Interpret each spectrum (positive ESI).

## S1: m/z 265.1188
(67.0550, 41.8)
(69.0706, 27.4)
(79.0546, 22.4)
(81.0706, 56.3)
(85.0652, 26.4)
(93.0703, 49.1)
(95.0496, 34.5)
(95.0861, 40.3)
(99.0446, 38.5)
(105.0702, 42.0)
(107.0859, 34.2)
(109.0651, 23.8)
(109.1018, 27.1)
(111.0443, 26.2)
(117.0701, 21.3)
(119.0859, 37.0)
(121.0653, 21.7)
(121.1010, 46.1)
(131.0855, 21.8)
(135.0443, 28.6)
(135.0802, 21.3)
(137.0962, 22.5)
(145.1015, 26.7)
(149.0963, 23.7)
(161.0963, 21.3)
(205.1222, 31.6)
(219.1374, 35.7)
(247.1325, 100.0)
Composition C13H17N2O4+; not identified further. This scan alone may not settle the call. RT = 3.9 min.
Fragment ions: 67.0550 C5H7+ loss of C8H10N2O4; 69.0706 C5H9+ loss of C8H8N2O4; 79.0546 C6H7+ loss of C7H10N2O4; 81.0706 C6H9+ loss of C7H8N2O4; 85.0652 C5H9O+ loss of C8H8N2O3; 93.0703 C7H9+ loss of C6H8N2O4; 95.0496 C6H7O+ loss of C7H10N2O3; 95.0861 C7H11+ loss of C6H6N2O4; 99.0446 C5H7O2+ loss of C8H10N2O2; 105.0702 C8H9+ loss of C5H8N2O4; 107.0859 C8H11+ loss of C5H6N2O4; 109.0651 C7H9O+ loss of C6H8N2O3; 109.1018 C8H13+ loss of C5H4N2O4; 111.0443 C6H7O2+ loss of C7H10N2O2; 117.0701 C9H9+ loss of C4H8N2O4; 119.0859 C9H11+ loss of C4H6N2O4; 121.0653 C8H9O+ loss of C5H8N2O3; 121.1010 C9H13+ loss of C4H4N2O4; 131.0855 C10H11+ loss of C3H6N2O4; 135.0443 C8H7O2+ loss of C5H10N2O2; 135.0802 C9H11O+ loss of C4H6N2O3; 137.0962 C9H13O+ loss of C4H4N2O3; 145.1015 C11H13+ loss of C2H4N2O4; 149.0963 C10H13O+ loss of C3H4N2O3; 161.0963 C11H13O+ loss of C2H4N2O3

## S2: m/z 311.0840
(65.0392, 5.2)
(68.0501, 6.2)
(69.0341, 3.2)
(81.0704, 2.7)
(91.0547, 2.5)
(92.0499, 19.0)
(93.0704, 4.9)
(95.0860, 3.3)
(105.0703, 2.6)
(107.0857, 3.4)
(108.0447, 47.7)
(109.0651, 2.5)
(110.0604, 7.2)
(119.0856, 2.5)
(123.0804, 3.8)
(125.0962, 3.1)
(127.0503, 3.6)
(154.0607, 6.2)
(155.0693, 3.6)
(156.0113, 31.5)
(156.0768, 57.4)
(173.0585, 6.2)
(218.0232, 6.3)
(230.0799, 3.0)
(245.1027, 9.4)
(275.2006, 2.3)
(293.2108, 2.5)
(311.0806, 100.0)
[M+H]+ of C12H14N4O4S; probably Sulfadimethoxine, COc1cc(NS(=O)(=O)c2ccc(N)cc2)nc(OC)n1 or a near isomer. RT = 3.9 min.
Fragment ions: 65.0392 C5H5+; 68.0501 C4H6N+; 69.0341 C4H5O+; 81.0704 C6H9+; 91.0547 C7H7+; 92.0499 C6H6N+; 93.0704 C7H9+; 95.0860 C7H11+; 105.0703 C8H9+; 107.0857 C8H11+; 108.0447 C6H6NO+; 109.0651 C7H9O+; 110.0604 C6H8NO+; 119.0856 C9H11+ loss of C3H4N4O4S; 123.0804 C8H11O+ loss of C4H4N4O3S; 125.0962 C8H13O+ loss of C4H2N4O3S; 127.0503 C5H7N2O2+ loss of C7H8N2O2S; 154.0607 C6H8N3O2+ loss of C6H7NO2S; 156.0113 C6H6NO2S+ loss of C6H9N3O2; 156.0768 C6H10N3O2+ loss of C6H5NO2S; 173.0585 C9H7N3O+•; 218.0232 C6H8N3O4S+ loss of C6H7N; 245.1027 C12H13N4O2+ loss of H2O2S; 311.0806 C12H15N4O4S+ (precursor)
Structure candidates for C12H14N4O4S [M+H]+, most likely first: Sulfadimethoxine, COc1cc(NS(=O)(=O)c2ccc(N)cc2)nc(OC)n1: 37%; Sulfadoxine, COc1ncnc(NS(=O)(=O)c2ccc(N)cc2)c1OC: 11%; sulphamoprine, COc1cc(OC)nc(NS(=O)(=O)c2ccc(N)cc2)n1: 4%; not listed: 48%

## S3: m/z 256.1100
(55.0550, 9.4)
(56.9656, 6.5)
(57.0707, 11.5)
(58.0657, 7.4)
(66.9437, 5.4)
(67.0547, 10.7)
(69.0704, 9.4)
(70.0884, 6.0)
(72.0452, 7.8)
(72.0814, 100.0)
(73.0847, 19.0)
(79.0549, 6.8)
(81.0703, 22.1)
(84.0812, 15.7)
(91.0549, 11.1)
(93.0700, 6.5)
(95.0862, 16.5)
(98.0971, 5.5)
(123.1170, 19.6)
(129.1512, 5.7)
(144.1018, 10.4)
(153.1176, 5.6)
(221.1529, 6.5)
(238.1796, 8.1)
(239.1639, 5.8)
Small ions: 144.1018 C7H14NO2+, 123.1170 C9H15+, 93.0700 C7H9+, 84.0812 C5H10N+, 81.0703 C6H9+, 69.0704 C5H9+, 67.0547 C5H7+. Formula: undetermined. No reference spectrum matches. RT = 3.9 min

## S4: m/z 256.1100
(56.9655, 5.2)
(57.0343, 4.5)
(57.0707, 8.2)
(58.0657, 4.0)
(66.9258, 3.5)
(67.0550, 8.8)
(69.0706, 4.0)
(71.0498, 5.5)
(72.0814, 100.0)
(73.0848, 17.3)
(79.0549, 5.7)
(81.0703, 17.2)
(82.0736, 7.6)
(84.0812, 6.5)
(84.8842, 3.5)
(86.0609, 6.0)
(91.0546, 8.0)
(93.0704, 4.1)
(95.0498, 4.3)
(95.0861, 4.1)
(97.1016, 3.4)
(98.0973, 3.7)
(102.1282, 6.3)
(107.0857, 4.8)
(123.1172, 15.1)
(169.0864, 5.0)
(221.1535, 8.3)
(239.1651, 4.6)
Small ions: 123.1172 C9H15+, 102.1282 C6H16N+, 91.0546 C7H7+, 84.0812 C5H10N+, 81.0703 C6H9+. Formula: undetermined. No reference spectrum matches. RT = 3.9 min

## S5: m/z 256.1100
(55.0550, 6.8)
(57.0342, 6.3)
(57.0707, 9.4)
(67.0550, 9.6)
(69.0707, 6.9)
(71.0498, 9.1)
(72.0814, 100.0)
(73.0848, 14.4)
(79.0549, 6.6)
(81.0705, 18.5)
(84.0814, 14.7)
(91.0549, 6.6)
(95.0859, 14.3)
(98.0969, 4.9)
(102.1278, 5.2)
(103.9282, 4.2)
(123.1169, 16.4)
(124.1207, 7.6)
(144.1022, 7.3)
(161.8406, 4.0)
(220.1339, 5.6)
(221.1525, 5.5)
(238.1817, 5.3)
Ion formula probably C13H19ClNO2+. This spectrum alone may not be enough to confirm it. RT = 3.9 min.
Fragment ions: 55.0550 C4H7+; 57.0342 C3H5O+ loss of C10H14ClNO; 57.0707 C4H9+ loss of C9H10ClNO2; 67.0550 C5H7+ loss of C8H12ClNO2; 69.0707 C5H9+ loss of C8H10ClNO2; 71.0498 C4H7O+ loss of C9H12ClNO; 72.0814 C4H10N+ loss of C9H9ClO2; 79.0549 C6H7+ loss of C7H12ClNO2; 81.0705 C6H9+ loss of C7H10ClNO2; 84.0814 C5H10N+ loss of C8H9ClO2; 91.0549 C7H7+ loss of C6H12ClNO2; 95.0859 C7H11+ loss of C6H8ClNO2; 98.0969 C6H12N+ loss of C7H7ClO2; 102.1278 C6H16N+ loss of C7H3ClO2; 123.1169 C9H15+ loss of C4H4ClNO2; 144.1022 C7H14NO2+ loss of C6H5Cl; 220.1339 C13H18NO2+ loss of HCl
Structure candidates for C13H18ClNO2 [M+H]+, most likely first: Radafaxine, CC1NC(C)(C)COC1(O)c1cccc(Cl)c1: 12%; hydroxybupropion, CC(NC(C)(C)CO)C(=O)c1cccc(Cl)c1: 3%; not listed: 85%

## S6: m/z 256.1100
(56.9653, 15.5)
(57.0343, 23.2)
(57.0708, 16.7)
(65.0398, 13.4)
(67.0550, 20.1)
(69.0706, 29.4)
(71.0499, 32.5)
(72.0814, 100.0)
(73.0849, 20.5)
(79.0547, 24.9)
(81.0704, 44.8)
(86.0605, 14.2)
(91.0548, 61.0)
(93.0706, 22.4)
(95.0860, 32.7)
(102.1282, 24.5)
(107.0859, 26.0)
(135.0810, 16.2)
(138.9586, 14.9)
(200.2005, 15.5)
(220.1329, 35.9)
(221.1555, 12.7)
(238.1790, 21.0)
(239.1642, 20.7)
Ion formula probably C13H19ClNO2+. This spectrum alone may not be enough to confirm it. RT = 3.9 min.
Fragment ions: 57.0343 C3H5O+ loss of C10H14ClNO; 57.0708 C4H9+ loss of C9H10ClNO2; 67.0550 C5H7+ loss of C8H12ClNO2; 69.0706 C5H9+ loss of C8H10ClNO2; 71.0499 C4H7O+ loss of C9H12ClNO; 72.0814 C4H10N+ loss of C9H9ClO2; 79.0547 C6H7+ loss of C7H12ClNO2; 81.0704 C6H9+ loss of C7H10ClNO2; 86.0605 C4H8NO+ loss of C9H11ClO; 91.0548 C7H7+ loss of C6H12ClNO2; 93.0706 C7H9+ loss of C6H10ClNO2; 95.0860 C7H11+ loss of C6H8ClNO2; 102.1282 C6H16N+ loss of C7H3ClO2; 107.0859 C8H11+ loss of C5H8ClNO2; 135.0810 C9H11O+ loss of C4H8ClNO; 220.1329 C13H18NO2+ loss of HCl
Structure candidates for C13H18ClNO2 [M+H]+, most likely first: Radafaxine, CC1NC(C)(C)COC1(O)c1cccc(Cl)c1: 12%; hydroxybupropion, CC(NC(C)(C)CO)C(=O)c1cccc(Cl)c1: 3%; not listed: 85%

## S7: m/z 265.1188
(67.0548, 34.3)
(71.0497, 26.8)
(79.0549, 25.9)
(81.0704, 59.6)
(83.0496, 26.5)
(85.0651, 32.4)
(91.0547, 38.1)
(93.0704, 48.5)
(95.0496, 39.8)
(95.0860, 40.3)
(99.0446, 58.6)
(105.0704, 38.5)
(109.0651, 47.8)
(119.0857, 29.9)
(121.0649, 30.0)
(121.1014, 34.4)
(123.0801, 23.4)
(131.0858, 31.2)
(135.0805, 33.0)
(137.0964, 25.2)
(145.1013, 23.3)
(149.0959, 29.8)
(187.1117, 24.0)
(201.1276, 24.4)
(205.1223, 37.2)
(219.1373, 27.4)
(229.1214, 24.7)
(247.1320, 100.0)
Composition C13H17N2O4+; not identified further. This scan alone may not settle the call. RT = 3.9 min.
Fragment ions: 67.0548 C5H7+ loss of C8H10N2O4; 71.0497 C4H7O+ loss of C9H10N2O3; 79.0549 C6H7+ loss of C7H10N2O4; 81.0704 C6H9+ loss of C7H8N2O4; 83.0496 C5H7O+ loss of C8H10N2O3; 85.0651 C5H9O+ loss of C8H8N2O3; 91.0547 C7H7+ loss of C6H10N2O4; 93.0704 C7H9+ loss of C6H8N2O4; 95.0496 C6H7O+ loss of C7H10N2O3; 95.0860 C7H11+ loss of C6H6N2O4; 99.0446 C5H7O2+ loss of C8H10N2O2; 105.0704 C8H9+ loss of C5H8N2O4; 109.0651 C7H9O+ loss of C6H8N2O3; 119.0857 C9H11+ loss of C4H6N2O4; 121.0649 C8H9O+ loss of C5H8N2O3; 121.1014 C9H13+ loss of C4H4N2O4; 123.0801 C8H11O+ loss of C5H6N2O3; 131.0858 C10H11+ loss of C3H6N2O4; 135.0805 C9H11O+ loss of C4H6N2O3; 137.0964 C9H13O+ loss of C4H4N2O3; 145.1013 C11H13+ loss of C2H4N2O4; 149.0959 C10H13O+ loss of C3H4N2O3

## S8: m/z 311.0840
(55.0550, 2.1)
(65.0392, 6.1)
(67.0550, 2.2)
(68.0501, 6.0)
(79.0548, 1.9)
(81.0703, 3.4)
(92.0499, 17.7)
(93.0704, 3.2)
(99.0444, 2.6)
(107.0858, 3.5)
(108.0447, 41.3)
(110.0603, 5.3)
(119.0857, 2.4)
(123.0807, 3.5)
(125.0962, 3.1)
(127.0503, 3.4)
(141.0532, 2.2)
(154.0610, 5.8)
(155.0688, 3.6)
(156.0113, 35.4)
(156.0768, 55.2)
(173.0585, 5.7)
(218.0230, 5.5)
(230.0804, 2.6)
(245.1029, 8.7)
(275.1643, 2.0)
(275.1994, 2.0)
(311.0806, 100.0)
[M+H]+ of C12H14N4O4S; probably Sulfadimethoxine, COc1cc(NS(=O)(=O)c2ccc(N)cc2)nc(OC)n1 or a near isomer. RT = 3.9 min.
Fragment ions: 65.0392 C5H5+; 67.0550 C5H7+; 68.0501 C4H6N+; 81.0703 C6H9+; 92.0499 C6H6N+; 93.0704 C7H9+; 99.0444 C5H7O2+; 107.0858 C8H11+; 108.0447 C6H6NO+; 110.0603 C6H8NO+; 119.0857 C9H11+ loss of C3H4N4O4S; 123.0807 C8H11O+ loss of C4H4N4O3S; 125.0962 C8H13O+ loss of C4H2N4O3S; 127.0503 C5H7N2O2+ loss of C7H8N2O2S; 154.0610 C6H8N3O2+ loss of C6H7NO2S; 156.0113 C6H6NO2S+ loss of C6H9N3O2; 156.0768 C6H10N3O2+ loss of C6H5NO2S; 173.0585 C9H7N3O+•; 218.0230 C6H8N3O4S+ loss of C6H7N; 245.1029 C12H13N4O2+ loss of H2O2S; 311.0806 C12H15N4O4S+ (precursor)
Structure candidates for C12H14N4O4S [M+H]+, most likely first: Sulfadimethoxine, COc1cc(NS(=O)(=O)c2ccc(N)cc2)nc(OC)n1: 37%; Sulfadoxine, COc1ncnc(NS(=O)(=O)c2ccc(N)cc2)c1OC: 11%; sulphamoprine, COc1cc(OC)nc(NS(=O)(=O)c2ccc(N)cc2)n1: 4%; not listed: 48%

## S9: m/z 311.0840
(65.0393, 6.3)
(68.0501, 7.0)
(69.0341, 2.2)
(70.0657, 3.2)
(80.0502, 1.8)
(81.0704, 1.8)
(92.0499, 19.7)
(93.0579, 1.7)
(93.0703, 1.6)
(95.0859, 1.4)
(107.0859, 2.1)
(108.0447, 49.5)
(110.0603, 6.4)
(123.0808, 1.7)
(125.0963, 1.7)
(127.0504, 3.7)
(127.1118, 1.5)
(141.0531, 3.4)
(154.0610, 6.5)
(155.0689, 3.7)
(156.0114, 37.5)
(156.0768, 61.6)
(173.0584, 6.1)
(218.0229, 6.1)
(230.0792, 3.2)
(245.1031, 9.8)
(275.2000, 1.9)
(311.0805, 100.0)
[M+H]+ of C12H14N4O4S; probably Sulfadimethoxine, COc1cc(NS(=O)(=O)c2ccc(N)cc2)nc(OC)n1 or a near isomer. RT = 3.9 min.
Fragment ions: 65.0393 C5H5+; 68.0501 C4H6N+; 70.0657 C4H8N+; 92.0499 C6H6N+; 108.0447 C6H6NO+; 110.0603 C6H8NO+; 127.0504 C5H7N2O2+ loss of C7H8N2O2S; 154.0610 C6H8N3O2+ loss of C6H7NO2S; 156.0114 C6H6NO2S+ loss of C6H9N3O2; 156.0768 C6H10N3O2+ loss of C6H5NO2S; 218.0229 C6H8N3O4S+ loss of C6H7N; 245.1031 C12H13N4O2+ loss of H2O2S; 311.0805 C12H15N4O4S+ (precursor)
Structure candidates for C12H14N4O4S [M+H]+, most likely first: Sulfadimethoxine, COc1cc(NS(=O)(=O)c2ccc(N)cc2)nc(OC)n1: 37%; Sulfadoxine, COc1ncnc(NS(=O)(=O)c2ccc(N)cc2)c1OC: 11%; sulphamoprine, COc1cc(OC)nc(NS(=O)(=O)c2ccc(N)cc2)n1: 4%; not listed: 48%

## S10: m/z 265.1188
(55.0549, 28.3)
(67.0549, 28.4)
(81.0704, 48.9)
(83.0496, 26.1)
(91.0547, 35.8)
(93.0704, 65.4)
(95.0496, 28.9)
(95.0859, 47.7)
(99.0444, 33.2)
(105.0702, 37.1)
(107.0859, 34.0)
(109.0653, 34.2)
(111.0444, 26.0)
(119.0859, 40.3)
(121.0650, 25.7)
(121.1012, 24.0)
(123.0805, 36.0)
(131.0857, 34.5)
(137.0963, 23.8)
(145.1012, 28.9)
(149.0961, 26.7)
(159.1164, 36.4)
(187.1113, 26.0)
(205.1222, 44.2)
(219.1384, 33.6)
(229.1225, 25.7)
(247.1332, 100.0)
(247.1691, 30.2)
Composition C13H17N2O4+; not identified further. This scan alone may not settle the call. RT = 3.9 min.
Fragment ions: 55.0549 C4H7+; 67.0549 C5H7+ loss of C8H10N2O4; 81.0704 C6H9+ loss of C7H8N2O4; 83.0496 C5H7O+ loss of C8H10N2O3; 91.0547 C7H7+ loss of C6H10N2O4; 93.0704 C7H9+ loss of C6H8N2O4; 95.0496 C6H7O+ loss of C7H10N2O3; 95.0859 C7H11+ loss of C6H6N2O4; 99.0444 C5H7O2+ loss of C8H10N2O2; 105.0702 C8H9+ loss of C5H8N2O4; 107.0859 C8H11+ loss of C5H6N2O4; 109.0653 C7H9O+ loss of C6H8N2O3; 111.0444 C6H7O2+ loss of C7H10N2O2; 119.0859 C9H11+ loss of C4H6N2O4; 121.0650 C8H9O+ loss of C5H8N2O3; 121.1012 C9H13+ loss of C4H4N2O4; 123.0805 C8H11O+ loss of C5H6N2O3; 131.0857 C10H11+ loss of C3H6N2O4; 137.0963 C9H13O+ loss of C4H4N2O3; 145.1012 C11H13+ loss of C2H4N2O4; 149.0961 C10H13O+ loss of C3H4N2O3; 159.1164 C12H15+ loss of CH2N2O4

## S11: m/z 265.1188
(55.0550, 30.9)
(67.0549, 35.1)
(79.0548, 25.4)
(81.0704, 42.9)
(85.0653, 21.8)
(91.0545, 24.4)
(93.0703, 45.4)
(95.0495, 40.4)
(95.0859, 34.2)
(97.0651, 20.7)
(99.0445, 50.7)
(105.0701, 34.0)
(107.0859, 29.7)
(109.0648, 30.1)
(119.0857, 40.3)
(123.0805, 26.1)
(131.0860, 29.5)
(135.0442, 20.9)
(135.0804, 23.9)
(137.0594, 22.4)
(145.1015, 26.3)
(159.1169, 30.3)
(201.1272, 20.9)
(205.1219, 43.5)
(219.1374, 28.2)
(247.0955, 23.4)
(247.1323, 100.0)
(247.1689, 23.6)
Composition C13H17N2O4+; not identified further. This scan alone may not settle the call. RT = 3.9 min.
Fragment ions: 55.0550 C4H7+; 67.0549 C5H7+ loss of C8H10N2O4; 79.0548 C6H7+ loss of C7H10N2O4; 81.0704 C6H9+ loss of C7H8N2O4; 85.0653 C5H9O+ loss of C8H8N2O3; 91.0545 C7H7+ loss of C6H10N2O4; 93.0703 C7H9+ loss of C6H8N2O4; 95.0495 C6H7O+ loss of C7H10N2O3; 95.0859 C7H11+ loss of C6H6N2O4; 97.0651 C6H9O+ loss of C7H8N2O3; 99.0445 C5H7O2+ loss of C8H10N2O2; 105.0701 C8H9+ loss of C5H8N2O4; 107.0859 C8H11+ loss of C5H6N2O4; 109.0648 C7H9O+ loss of C6H8N2O3; 119.0857 C9H11+ loss of C4H6N2O4; 123.0805 C8H11O+ loss of C5H6N2O3; 131.0860 C10H11+ loss of C3H6N2O4; 135.0442 C8H7O2+ loss of C5H10N2O2; 135.0804 C9H11O+ loss of C4H6N2O3; 137.0594 C8H9O2+ loss of C5H8N2O2; 145.1015 C11H13+ loss of C2H4N2O4; 159.1169 C12H15+ loss of CH2N2O4

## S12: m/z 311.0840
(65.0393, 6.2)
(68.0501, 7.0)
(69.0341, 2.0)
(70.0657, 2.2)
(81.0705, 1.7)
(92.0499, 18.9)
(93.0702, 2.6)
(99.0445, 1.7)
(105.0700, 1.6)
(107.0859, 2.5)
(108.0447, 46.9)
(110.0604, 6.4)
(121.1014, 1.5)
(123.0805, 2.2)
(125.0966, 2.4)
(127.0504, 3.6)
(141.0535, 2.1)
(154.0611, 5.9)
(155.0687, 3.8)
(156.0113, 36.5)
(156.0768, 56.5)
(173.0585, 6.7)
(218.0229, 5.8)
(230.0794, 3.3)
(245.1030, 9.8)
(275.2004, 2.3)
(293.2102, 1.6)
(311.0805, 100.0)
[M+H]+ of C12H14N4O4S; probably Sulfadimethoxine, COc1cc(NS(=O)(=O)c2ccc(N)cc2)nc(OC)n1 or a near isomer. RT = 3.9 min.
Fragment ions: 65.0393 C5H5+; 68.0501 C4H6N+; 92.0499 C6H6N+; 93.0702 C7H9+; 107.0859 C8H11+; 108.0447 C6H6NO+; 110.0604 C6H8NO+; 125.0966 C8H13O+ loss of C4H2N4O3S; 127.0504 C5H7N2O2+ loss of C7H8N2O2S; 154.0611 C6H8N3O2+ loss of C6H7NO2S; 156.0113 C6H6NO2S+ loss of C6H9N3O2; 156.0768 C6H10N3O2+ loss of C6H5NO2S; 173.0585 C9H7N3O+•; 218.0229 C6H8N3O4S+ loss of C6H7N; 245.1030 C12H13N4O2+ loss of H2O2S; 311.0805 C12H15N4O4S+ (precursor)
Structure candidates for C12H14N4O4S [M+H]+, most likely first: Sulfadimethoxine, COc1cc(NS(=O)(=O)c2ccc(N)cc2)nc(OC)n1: 37%; Sulfadoxine, COc1ncnc(NS(=O)(=O)c2ccc(N)cc2)c1OC: 11%; sulphamoprine, COc1cc(OC)nc(NS(=O)(=O)c2ccc(N)cc2)n1: 4%; not listed: 48%

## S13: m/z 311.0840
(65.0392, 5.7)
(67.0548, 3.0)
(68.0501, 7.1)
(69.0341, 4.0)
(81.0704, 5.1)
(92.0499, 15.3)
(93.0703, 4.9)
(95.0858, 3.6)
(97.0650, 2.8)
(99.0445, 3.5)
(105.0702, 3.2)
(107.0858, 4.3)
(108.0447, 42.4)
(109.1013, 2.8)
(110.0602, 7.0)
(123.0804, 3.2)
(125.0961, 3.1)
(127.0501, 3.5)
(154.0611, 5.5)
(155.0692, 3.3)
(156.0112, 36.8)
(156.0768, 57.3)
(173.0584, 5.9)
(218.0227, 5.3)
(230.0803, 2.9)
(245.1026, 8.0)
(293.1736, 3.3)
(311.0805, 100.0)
[M+H]+ of C12H14N4O4S; probably Sulfadimethoxine, COc1cc(NS(=O)(=O)c2ccc(N)cc2)nc(OC)n1 or a near isomer. RT = 3.9 min.
Fragment ions: 65.0392 C5H5+; 67.0548 C5H7+; 68.0501 C4H6N+; 69.0341 C4H5O+; 81.0704 C6H9+; 92.0499 C6H6N+; 93.0703 C7H9+; 95.0858 C7H11+; 97.0650 C6H9O+; 99.0445 C5H7O2+; 105.0702 C8H9+; 107.0858 C8H11+; 108.0447 C6H6NO+; 109.1013 C8H13+; 110.0602 C6H8NO+; 123.0804 C8H11O+ loss of C4H4N4O3S; 125.0961 C8H13O+ loss of C4H2N4O3S; 127.0501 C5H7N2O2+ loss of C7H8N2O2S; 154.0611 C6H8N3O2+ loss of C6H7NO2S; 156.0112 C6H6NO2S+ loss of C6H9N3O2; 156.0768 C6H10N3O2+ loss of C6H5NO2S; 173.0584 C9H7N3O+•; 218.0227 C6H8N3O4S+ loss of C6H7N; 245.1026 C12H13N4O2+ loss of H2O2S; 311.0805 C12H15N4O4S+ (precursor)
Structure candidates for C12H14N4O4S [M+H]+, most likely first: Sulfadimethoxine, COc1cc(NS(=O)(=O)c2ccc(N)cc2)nc(OC)n1: 37%; Sulfadoxine, COc1ncnc(NS(=O)(=O)c2ccc(N)cc2)c1OC: 11%; sulphamoprine, COc1cc(OC)nc(NS(=O)(=O)c2ccc(N)cc2)n1: 4%; not listed: 48%

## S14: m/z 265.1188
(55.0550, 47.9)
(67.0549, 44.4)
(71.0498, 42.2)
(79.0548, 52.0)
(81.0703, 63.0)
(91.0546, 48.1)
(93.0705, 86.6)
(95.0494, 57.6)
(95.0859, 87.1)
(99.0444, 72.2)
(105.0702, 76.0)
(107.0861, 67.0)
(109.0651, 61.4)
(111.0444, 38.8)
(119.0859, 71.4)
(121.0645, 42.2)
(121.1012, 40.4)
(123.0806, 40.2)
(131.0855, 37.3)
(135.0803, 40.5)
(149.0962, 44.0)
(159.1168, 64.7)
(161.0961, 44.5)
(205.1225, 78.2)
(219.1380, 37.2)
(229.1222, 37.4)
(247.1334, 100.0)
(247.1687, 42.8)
Composition C13H17N2O4+; not identified further. This scan alone may not settle the call. RT = 3.9 min.
Fragment ions: 55.0550 C4H7+; 67.0549 C5H7+ loss of C8H10N2O4; 71.0498 C4H7O+ loss of C9H10N2O3; 79.0548 C6H7+ loss of C7H10N2O4; 81.0703 C6H9+ loss of C7H8N2O4; 91.0546 C7H7+ loss of C6H10N2O4; 93.0705 C7H9+ loss of C6H8N2O4; 95.0494 C6H7O+ loss of C7H10N2O3; 95.0859 C7H11+ loss of C6H6N2O4; 99.0444 C5H7O2+ loss of C8H10N2O2; 105.0702 C8H9+ loss of C5H8N2O4; 107.0861 C8H11+ loss of C5H6N2O4; 109.0651 C7H9O+ loss of C6H8N2O3; 111.0444 C6H7O2+ loss of C7H10N2O2; 119.0859 C9H11+ loss of C4H6N2O4; 121.0645 C8H9O+ loss of C5H8N2O3; 121.1012 C9H13+ loss of C4H4N2O4; 123.0806 C8H11O+ loss of C5H6N2O3; 131.0855 C10H11+ loss of C3H6N2O4; 135.0803 C9H11O+ loss of C4H6N2O3; 149.0962 C10H13O+ loss of C3H4N2O3; 159.1168 C12H15+ loss of CH2N2O4; 161.0961 C11H13O+ loss of C2H4N2O3

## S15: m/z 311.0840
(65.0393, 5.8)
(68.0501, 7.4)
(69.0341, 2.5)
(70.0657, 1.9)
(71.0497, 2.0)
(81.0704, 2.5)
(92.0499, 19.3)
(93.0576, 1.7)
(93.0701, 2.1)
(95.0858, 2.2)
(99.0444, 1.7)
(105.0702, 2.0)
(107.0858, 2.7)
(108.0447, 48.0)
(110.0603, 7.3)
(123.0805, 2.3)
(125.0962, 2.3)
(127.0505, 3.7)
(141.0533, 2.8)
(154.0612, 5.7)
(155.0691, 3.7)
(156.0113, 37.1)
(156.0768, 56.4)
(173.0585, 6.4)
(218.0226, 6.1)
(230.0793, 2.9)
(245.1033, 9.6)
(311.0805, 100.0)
[M+H]+ of C12H14N4O4S; probably Sulfadimethoxine, COc1cc(NS(=O)(=O)c2ccc(N)cc2)nc(OC)n1 or a near isomer. RT = 3.9 min.
Fragment ions: 65.0393 C5H5+; 68.0501 C4H6N+; 69.0341 C4H5O+; 81.0704 C6H9+; 92.0499 C6H6N+; 107.0858 C8H11+; 108.0447 C6H6NO+; 110.0603 C6H8NO+; 123.0805 C8H11O+ loss of C4H4N4O3S; 125.0962 C8H13O+ loss of C4H2N4O3S; 127.0505 C5H7N2O2+ loss of C7H8N2O2S; 154.0612 C6H8N3O2+ loss of C6H7NO2S; 156.0113 C6H6NO2S+ loss of C6H9N3O2; 156.0768 C6H10N3O2+ loss of C6H5NO2S; 173.0585 C9H7N3O+•; 218.0226 C6H8N3O4S+ loss of C6H7N; 245.1033 C12H13N4O2+ loss of H2O2S; 311.0805 C12H15N4O4S+ (precursor)
Structure candidates for C12H14N4O4S [M+H]+, most likely first: Sulfadimethoxine, COc1cc(NS(=O)(=O)c2ccc(N)cc2)nc(OC)n1: 37%; Sulfadoxine, COc1ncnc(NS(=O)(=O)c2ccc(N)cc2)c1OC: 11%; sulphamoprine, COc1cc(OC)nc(NS(=O)(=O)c2ccc(N)cc2)n1: 4%; not listed: 48%

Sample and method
Source given for the study: chemicals
Instrument: Q Exactive Plus
Preparation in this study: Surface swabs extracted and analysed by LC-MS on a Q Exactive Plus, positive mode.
This injection: material: surface swab; method: positive mode, Q Exactive Plus; setting: stair handrail
Data set: 06242021-swab-project- -run-by
